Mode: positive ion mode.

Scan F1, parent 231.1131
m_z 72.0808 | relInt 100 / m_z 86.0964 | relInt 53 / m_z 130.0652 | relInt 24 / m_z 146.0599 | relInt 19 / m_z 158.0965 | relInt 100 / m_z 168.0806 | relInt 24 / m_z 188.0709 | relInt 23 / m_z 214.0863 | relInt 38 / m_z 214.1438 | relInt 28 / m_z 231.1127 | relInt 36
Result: Likely Tetrahydroharman-3-carboxylic acid, CC1NC(C(=O)O)Cc2c1[nH]c1ccccc21 (C13H14N2O2, [M+H]+). Estimated probability 0.78. tR 210 s.
Ranked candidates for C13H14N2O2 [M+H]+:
  0.78 Tetrahydroharman-3-carboxylic acid, CC1NC(C(=O)O)Cc2c1[nH]c1ccccc21
  0.04 CC1c2c([nH]c3ccccc23)CNC1C(=O)O
  0.18 something else
Peaks:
  m/z 72.0808 C4H10N+
  m/z 130.0652 C9H8N+ indolylmethyl (quinolinium)
  m/z 146.0599 C9H8NO+ loss of C4H7NO
  m/z 158.0965 C11H12N+ loss of C2H3NO2
  m/z 168.0806 C12H10N+ loss of CH5NO2
  m/z 188.0709 C11H10NO2+ loss of C2H5N
  m/z 214.0863 C13H12NO2+ loss of NH3
  m/z 231.1127 C13H15N2O2+ (precursor)

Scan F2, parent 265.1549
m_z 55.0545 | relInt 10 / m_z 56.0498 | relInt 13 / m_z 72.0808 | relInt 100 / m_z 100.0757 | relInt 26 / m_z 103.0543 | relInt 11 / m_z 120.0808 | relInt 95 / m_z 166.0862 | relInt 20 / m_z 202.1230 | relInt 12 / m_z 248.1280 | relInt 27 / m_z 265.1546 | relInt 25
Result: Likely 2-(5-aminopentanoylamino)-3-phenylpropanoic acid, NCCCCC(=O)NC(Cc1ccccc1)C(=O)O (C14H20N2O3, [M+H]+). Estimated probability 0.72. tR 211 s.
Ranked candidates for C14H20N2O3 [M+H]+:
  0.72 2-(5-aminopentanoylamino)-3-phenylpropanoic acid, NCCCCC(=O)NC(Cc1ccccc1)C(=O)O
  0.28 something else
Peaks:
  m/z 55.0545 C4H7+
  m/z 56.0498 C3H6N+
  m/z 72.0808 C4H10N+
  m/z 100.0757 C5H10NO+
  m/z 103.0543 C8H7+
  m/z 120.0808 C8H10N+ phenylalanine immonium
  m/z 166.0862 C9H12NO2+ loss of C5H9NO
  m/z 202.1230 C13H16NO+ loss of CH5NO2
  m/z 248.1280 C14H18NO3+ loss of NH3
  m/z 265.1546 C14H21N2O3+ (precursor)

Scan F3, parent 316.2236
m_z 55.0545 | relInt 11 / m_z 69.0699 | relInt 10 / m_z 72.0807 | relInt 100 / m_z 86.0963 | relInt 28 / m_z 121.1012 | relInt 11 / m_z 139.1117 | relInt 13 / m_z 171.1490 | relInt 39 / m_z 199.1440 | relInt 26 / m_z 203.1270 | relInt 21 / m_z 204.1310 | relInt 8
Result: Tentative composition C15H30N3O4+. Estimated probability 0.69. tR 211 s.
Peaks:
  m/z 55.0545 C4H7+
  m/z 69.0699 C5H9+
  m/z 72.0807 C4H10N+
  m/z 86.0963 C5H12N+
  m/z 121.1012 C9H13+
  m/z 139.1117 C9H15O+
  m/z 171.1490 C9H19N2O+
  m/z 199.1440 C10H19N2O2+
  m/z 203.1270 C10H19O4+

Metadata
Sample origin: Mus musculus
Mass spectrometer: Q Exactive
Study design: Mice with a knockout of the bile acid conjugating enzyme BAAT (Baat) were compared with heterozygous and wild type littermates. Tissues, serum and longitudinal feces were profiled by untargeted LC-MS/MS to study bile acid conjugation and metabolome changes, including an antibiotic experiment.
Material: feces
Extract: 70% methanol
Genotype: heterozygous Baat knockout
Study: BAAT knockout mouse metabolome
